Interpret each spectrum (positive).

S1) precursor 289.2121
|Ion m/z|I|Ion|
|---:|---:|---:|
|70.0655|570|C4H8N+|
|72.0812|424|C4H10N+|
|84.0446|189|C4H6NO+|
|84.0809|999|C5H10N+|
|85.0649|153|C5H9O+|
|86.0966|909|C5H12N+|
|95.0855|325|C7H11+|
|98.0601|130|C5H8NO+|
|102.0549|138|C4H8NO2+|
|103.0543|137|C8H7+|
|107.0491|125|C7H7O+|
|110.0714|138||
|116.0705|313|C5H10NO2+|
|120.0808|158|C8H10N+|
|129.1022|178|C6H13N2O+|
|130.0865|487|C6H12NO2+|
|131.0492|123|C9H7O+|
|132.1018|321|C6H14NO2+|
|134.0602|155|C8H8NO+|
|140.0344|273|C6H6NO3+|
|144.1020|160|C7H14NO2+|
|144.1386|711|C8H18NO+|
|152.0707|913|C8H10NO2+|
|153.0745|124||
|159.0766|255|C6H11N2O3+|
|191.1069|143||
|227.1280|190||
|289.2126|250|precursor|
Identity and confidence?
Likely formula C14H28N2O4 ([M+H]+, ion C14H29N2O4+). A better scan would help confirm this. Observed at 84 s.

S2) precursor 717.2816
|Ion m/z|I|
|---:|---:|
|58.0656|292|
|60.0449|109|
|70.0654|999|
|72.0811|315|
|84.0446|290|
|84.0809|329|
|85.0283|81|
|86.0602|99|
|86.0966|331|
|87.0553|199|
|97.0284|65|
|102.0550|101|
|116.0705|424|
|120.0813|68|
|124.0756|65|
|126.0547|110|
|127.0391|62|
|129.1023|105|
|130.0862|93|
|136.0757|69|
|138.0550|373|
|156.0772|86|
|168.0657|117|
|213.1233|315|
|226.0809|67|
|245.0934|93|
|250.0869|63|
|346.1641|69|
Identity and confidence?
Low-mass fragments fit 168.0657 C8H10NO3+, 138.0550 C7H8NO2+, 136.0757 C8H10NO+, 130.0862 C6H12NO2+, 129.1023 C6H13N2O+, 127.0391 C6H7O3+, 120.0813 C8H10N+, 116.0705 C5H10NO2+, 102.0550 C4H8NO2+, 97.0284 C5H5O2+, 87.0553 C3H7N2O+, 86.0966 C5H12N+, 86.0602 C4H8NO+, 85.0283 C4H5O2+, 84.0809 C5H10N+, 84.0446 C4H6NO+, 72.0811 C4H10N+, 70.0654 C4H8N+, 60.0449 C2H6NO+, 58.0656 C3H8N+. Ranked ion formulas (unconfirmed): C30H45N4O16+, score 0.13. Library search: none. Observed at 106 s.

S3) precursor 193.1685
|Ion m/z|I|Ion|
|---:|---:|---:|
|58.0656|174|C3H8N+|
|59.0496|54||
|70.0654|35|C4H8N+|
|71.0858|61|C5H11+|
|84.0810|95|C5H10N+|
|86.0966|34|C5H12N+|
|91.0543|39|C7H7+|
|93.0699|36|C7H9+|
|105.0699|59|C8H9+ (C4H12N2 lost)|
|107.0490|36||
|119.0857|33|C9H11+ (C3H10N2 lost)|
|123.0916|402|C7H11N2+ (C5H10 lost)|
|124.0953|30||
|130.0654|26||
|133.0647|69||
|133.1011|196||
|135.0440|553||
|137.1073|129|C8H13N2+ (C4H8 lost)|
|146.0601|281||
|147.0636|40||
|147.0805|17||
|147.1165|35|C11H15+ (CH6N2 lost)|
|148.0757|43||
|150.1278|229|C10H16N+ (C2H5N lost)|
|151.0389|17||
|166.0864|32||
|170.9731|38||
|193.1699|999|precursor|
What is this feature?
Composition C12H21N2+; not identified further. Observed at 103 s.

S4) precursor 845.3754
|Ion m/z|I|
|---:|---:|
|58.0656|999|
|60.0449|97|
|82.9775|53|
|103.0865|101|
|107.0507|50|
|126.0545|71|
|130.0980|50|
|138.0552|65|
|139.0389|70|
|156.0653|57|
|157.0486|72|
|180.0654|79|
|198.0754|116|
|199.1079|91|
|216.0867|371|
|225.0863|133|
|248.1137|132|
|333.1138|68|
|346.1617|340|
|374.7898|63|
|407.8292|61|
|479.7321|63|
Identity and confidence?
Low-mass fragments fit 138.0552 C7H8NO2+, 103.0865 C4H11N2O+, 60.0449 C2H6NO+, 58.0656 C3H8N+. No confident formula. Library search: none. Observed at 46 s.

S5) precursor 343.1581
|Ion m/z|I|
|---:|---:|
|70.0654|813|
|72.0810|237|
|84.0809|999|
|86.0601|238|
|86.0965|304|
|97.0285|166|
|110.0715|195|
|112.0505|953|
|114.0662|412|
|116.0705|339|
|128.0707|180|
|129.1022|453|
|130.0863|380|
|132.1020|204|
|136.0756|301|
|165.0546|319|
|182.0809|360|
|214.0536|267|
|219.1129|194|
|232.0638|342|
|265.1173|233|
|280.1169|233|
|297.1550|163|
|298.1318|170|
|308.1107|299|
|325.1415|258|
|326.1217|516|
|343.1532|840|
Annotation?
Low-mass fragments fit 132.1020 C6H14NO2+, 130.0863 C6H12NO2+, 128.0707 C6H10NO2+, 116.0705 C5H10NO2+, 112.0505 C4H6N3O+, 97.0285 C5H5O2+, 86.0965 C5H12N+, 86.0601 C4H8NO+, 84.0809 C5H10N+, 72.0810 C4H10N+, 70.0654 C4H8N+. No confident formula. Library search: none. Observed at 22 s.

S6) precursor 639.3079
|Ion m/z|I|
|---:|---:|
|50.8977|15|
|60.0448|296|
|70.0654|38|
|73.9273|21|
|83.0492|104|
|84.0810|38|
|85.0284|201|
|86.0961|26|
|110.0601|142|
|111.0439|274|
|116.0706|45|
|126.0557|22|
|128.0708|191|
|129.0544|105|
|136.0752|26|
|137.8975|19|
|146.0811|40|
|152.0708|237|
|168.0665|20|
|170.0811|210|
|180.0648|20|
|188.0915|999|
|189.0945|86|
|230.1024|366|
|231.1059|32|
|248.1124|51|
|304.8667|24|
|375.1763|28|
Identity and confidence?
Low-mass fragments fit 152.0708 C8H10NO2+, 128.0708 C6H10NO2+, 110.0601 C6H8NO+, 85.0284 C4H5O2+, 83.0492 C5H7O+, 60.0448 C2H6NO+. No confident formula. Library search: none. Observed at 58 s.

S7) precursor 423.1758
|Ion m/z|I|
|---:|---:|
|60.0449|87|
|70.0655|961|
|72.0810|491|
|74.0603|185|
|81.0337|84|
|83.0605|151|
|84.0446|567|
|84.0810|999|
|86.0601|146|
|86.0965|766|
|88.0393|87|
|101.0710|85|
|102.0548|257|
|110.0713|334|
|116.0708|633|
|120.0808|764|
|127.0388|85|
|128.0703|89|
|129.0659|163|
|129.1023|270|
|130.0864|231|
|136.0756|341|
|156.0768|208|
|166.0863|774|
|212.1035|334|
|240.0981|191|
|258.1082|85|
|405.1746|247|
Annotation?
Low-mass fragments fit 130.0864 C6H12NO2+, 129.1023 C6H13N2O+, 129.0659 C5H9N2O2+, 120.0808 C8H10N+, 116.0708 C5H10NO2+, 102.0548 C4H8NO2+, 101.0710 C4H9N2O+, 88.0393 C3H6NO2+, 86.0965 C5H12N+, 86.0601 C4H8NO+, 84.0810 C5H10N+, 84.0446 C4H6NO+, 83.0605 C4H7N2+, 81.0337 C5H5O+, 74.0603 C3H8NO+, 72.0810 C4H10N+, 70.0655 C4H8N+, 60.0449 C2H6NO+. Ranked ion formulas (unconfirmed): C20H27N2O8+, score 0.46. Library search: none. Observed at 89 s.

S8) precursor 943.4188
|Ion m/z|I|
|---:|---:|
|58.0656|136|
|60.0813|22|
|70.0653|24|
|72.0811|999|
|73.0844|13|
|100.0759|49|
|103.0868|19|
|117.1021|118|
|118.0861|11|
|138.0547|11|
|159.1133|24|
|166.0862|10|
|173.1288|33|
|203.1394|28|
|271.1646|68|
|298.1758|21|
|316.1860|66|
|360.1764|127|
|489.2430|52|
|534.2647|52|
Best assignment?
Low-mass fragments fit 117.1021 C5H13N2O+, 72.0811 C4H10N+, 58.0656 C3H8N+. No confident formula. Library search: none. Observed at 109 s.

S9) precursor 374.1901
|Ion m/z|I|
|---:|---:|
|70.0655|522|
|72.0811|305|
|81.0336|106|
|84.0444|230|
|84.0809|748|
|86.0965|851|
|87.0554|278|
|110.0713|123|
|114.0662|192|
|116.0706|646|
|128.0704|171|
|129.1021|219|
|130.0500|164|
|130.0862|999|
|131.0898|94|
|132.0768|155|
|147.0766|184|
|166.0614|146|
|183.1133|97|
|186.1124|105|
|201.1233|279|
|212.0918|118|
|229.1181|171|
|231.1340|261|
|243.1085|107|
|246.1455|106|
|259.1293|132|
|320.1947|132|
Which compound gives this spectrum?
Low-mass fragments fit 147.0766 C5H11N2O3+, 130.0500 C5H8NO3+, 116.0706 C5H10NO2+, 110.0713 C5H8N3+, 87.0554 C3H7N2O+, 86.0965 C5H12N+, 84.0809 C5H10N+, 84.0444 C4H6NO+, 81.0336 C5H5O+, 72.0811 C4H10N+, 70.0655 C4H8N+. No confident formula. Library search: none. Observed at 42 s.

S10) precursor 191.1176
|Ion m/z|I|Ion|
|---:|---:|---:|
|56.9654|14||
|58.0656|13||
|84.0809|56|C5H10N+|
|116.9663|26||
|130.0649|14||
|131.0854|32||
|133.0649|33||
|139.9823|32||
|145.1012|29||
|146.0601|921|C9H8NO+ (C2H7N lost)|
|147.0916|111|C9H11N2+ (C2H4O lost)|
|167.9769|63||
|191.1180|999|precursor|
Identity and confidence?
Likely formula C11H14N2O ([M+H]+, ion C11H15N2O+). Observed at 105 s.

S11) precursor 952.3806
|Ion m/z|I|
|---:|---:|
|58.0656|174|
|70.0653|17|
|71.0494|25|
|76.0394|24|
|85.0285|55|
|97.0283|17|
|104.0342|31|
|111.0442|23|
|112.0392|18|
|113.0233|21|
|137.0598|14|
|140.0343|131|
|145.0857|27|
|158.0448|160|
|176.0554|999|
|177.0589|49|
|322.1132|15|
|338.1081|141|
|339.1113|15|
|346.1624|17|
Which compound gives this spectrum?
Low-mass fragments fit 140.0343 C6H6NO3+, 85.0285 C4H5O2+, 58.0656 C3H8N+. No confident formula. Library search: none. Observed at 120 s.

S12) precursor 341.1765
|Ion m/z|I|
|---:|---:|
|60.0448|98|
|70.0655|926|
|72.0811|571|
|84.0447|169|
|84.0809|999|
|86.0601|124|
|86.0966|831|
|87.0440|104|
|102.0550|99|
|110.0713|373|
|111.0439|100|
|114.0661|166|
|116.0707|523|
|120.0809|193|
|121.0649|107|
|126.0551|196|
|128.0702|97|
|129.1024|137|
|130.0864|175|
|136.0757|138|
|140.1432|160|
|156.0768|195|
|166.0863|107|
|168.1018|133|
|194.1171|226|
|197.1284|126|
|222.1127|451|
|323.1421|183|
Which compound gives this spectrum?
Low-mass fragments fit 140.1432 C9H18N+, 130.0864 C6H12NO2+, 129.1024 C6H13N2O+, 126.0551 C6H8NO2+, 121.0649 C8H9O+, 120.0809 C8H10N+, 116.0707 C5H10NO2+, 114.0661 C4H8N3O+, 102.0550 C4H8NO2+, 87.0440 C4H7O2+, 86.0966 C5H12N+, 86.0601 C4H8NO+, 84.0809 C5H10N+, 84.0447 C4H6NO+, 72.0811 C4H10N+, 70.0655 C4H8N+, 60.0448 C2H6NO+. No confident formula. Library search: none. Observed at 110 s.

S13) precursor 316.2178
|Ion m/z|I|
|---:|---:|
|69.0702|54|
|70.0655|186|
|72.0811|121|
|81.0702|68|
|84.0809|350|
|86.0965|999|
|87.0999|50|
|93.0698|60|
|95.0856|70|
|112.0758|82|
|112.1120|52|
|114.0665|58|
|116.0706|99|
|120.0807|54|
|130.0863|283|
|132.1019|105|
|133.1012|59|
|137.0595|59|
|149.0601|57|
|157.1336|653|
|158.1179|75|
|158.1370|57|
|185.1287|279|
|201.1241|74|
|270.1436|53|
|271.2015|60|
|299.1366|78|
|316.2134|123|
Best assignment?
Low-mass fragments fit 157.1336 C8H17N2O+, 116.0706 C5H10NO2+, 112.1120 C7H14N+, 112.0758 C6H10NO+, 95.0856 C7H11+, 93.0698 C7H9+, 86.0965 C5H12N+, 84.0809 C5H10N+, 81.0702 C6H9+, 72.0811 C4H10N+, 70.0655 C4H8N+, 69.0702 C5H9+. No confident formula. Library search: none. Observed at 137 s.

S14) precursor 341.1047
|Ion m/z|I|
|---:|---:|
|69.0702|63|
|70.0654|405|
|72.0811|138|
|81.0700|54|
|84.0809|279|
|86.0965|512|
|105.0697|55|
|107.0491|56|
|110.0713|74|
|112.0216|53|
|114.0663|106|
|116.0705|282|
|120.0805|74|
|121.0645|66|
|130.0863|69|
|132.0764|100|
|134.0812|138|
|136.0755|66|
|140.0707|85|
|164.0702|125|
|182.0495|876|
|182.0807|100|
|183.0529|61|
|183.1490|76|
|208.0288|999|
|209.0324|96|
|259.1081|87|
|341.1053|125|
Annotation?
Low-mass fragments fit 140.0707 C7H10NO2+, 134.0812 C5H12NO3+, 130.0863 C6H12NO2+, 120.0805 C8H10N+, 116.0705 C5H10NO2+, 110.0713 C5H8N3+, 107.0491 C7H7O+, 105.0697 C8H9+, 86.0965 C5H12N+, 84.0809 C5H10N+, 81.0700 C6H9+, 72.0811 C4H10N+, 70.0654 C4H8N+, 69.0702 C5H9+. No confident formula. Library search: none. Observed at 143 s.

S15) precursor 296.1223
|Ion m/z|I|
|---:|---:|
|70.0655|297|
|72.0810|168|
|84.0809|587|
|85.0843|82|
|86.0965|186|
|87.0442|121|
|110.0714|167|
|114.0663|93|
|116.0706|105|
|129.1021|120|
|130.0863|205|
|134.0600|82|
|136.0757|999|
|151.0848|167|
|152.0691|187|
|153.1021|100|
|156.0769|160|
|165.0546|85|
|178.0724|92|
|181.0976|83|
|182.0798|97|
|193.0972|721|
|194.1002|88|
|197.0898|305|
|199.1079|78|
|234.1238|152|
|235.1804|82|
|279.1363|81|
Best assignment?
Low-mass fragments fit 136.0757 C8H10NO+, 130.0863 C6H12NO2+, 116.0706 C5H10NO2+, 87.0442 C4H7O2+, 86.0965 C5H12N+, 84.0809 C5H10N+, 72.0810 C4H10N+, 70.0655 C4H8N+. No confident formula. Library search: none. Observed at 29 s.

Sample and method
Species: Mus musculus
Acquired on: Q Exactive
Preparation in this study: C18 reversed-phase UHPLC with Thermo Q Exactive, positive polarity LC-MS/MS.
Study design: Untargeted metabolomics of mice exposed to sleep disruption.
Strain: C57BL/6N
Treatment: sleep disruption (group not specified)
Method: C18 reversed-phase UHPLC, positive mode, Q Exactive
Data set: ONR MouseStudy
Accession: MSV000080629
